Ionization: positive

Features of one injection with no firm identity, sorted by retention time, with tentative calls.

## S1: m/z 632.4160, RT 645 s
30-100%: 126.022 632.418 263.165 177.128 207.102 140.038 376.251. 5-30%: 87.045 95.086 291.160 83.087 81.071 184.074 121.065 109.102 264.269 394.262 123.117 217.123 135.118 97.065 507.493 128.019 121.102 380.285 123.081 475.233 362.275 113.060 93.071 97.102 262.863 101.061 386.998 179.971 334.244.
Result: Best ion formula, uncertain: C36H58NO8+. This scan alone may not settle the call.
Fragment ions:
  81.071 C6H9+
  83.087 C6H11+
  87.045 C4H7O2+
  93.071 C7H9+
  95.086 C7H11+
  97.065 C6H9O+
  97.102 C7H13+
  101.061 C5H9O2+
  109.102 C8H13+
  113.060 C6H9O2+
  121.065 C8H9O+
  121.102 C9H13+
  123.081 C8H11O+
  123.117 C9H15+
  135.118 C10H15+
  177.128 C12H17O+
  184.074 C9H12O4+•
  207.102 C12H15O3+
  217.123 C14H17O2+
  263.165 C16H23O3+
  264.269 C18H34N+
  291.160 C17H23O4+
  632.418 C36H58NO8+ (precursor)
Ranked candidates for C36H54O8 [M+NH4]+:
  Cc1cc(CCC(=O)OCCOCCCCOCCOC(=O)CCc2cc(C)c(O)c(C(C)(C)C)c2)cc(C(C)(C)C)c1O (in silico), p=0.10
  other, p=0.90

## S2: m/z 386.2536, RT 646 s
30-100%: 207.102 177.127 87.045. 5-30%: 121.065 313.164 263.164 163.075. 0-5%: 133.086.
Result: [M+NH4]+ of C20H32O6, probably Cc1cc(CCC(=O)OCCOCCOCCO)cc(C(C)(C)C)c1O. Class: Benzene and substituted derivatives.
Fragment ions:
  87.045 C4H7O2+
  121.065 C8H9O+
  163.075 C10H11O2+
  177.127 C12H17O+
  207.102 C12H15O3+
Ranked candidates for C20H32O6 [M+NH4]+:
  Cc1cc(CCC(=O)OCCOCCOCCO)cc(C(C)(C)C)c1O, p=0.80
  other, p=0.20

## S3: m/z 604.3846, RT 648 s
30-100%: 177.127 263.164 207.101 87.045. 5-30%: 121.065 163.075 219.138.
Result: [M+NH4]+ of C34H50O8, probably Cc1cc(CCC(=O)OCCOCCOCCOC(=O)CCc2cc(C)c(O)c(C(C)(C)C)c2)cc(C(C)(C)C)c1O. Class: Benzene and substituted derivatives.
Fragment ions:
  87.045 C4H7O2+
  121.065 C8H9O+
  163.075 C10H11O2+
  177.127 C12H17O+
  207.101 C12H15O3+
  219.138 C14H19O2+
Ranked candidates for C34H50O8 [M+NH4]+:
  Cc1cc(CCC(=O)OCCOCCOCCOC(=O)CCc2cc(C)c(O)c(C(C)(C)C)c2)cc(C(C)(C)C)c1O, p=0.85
  other, p=0.15
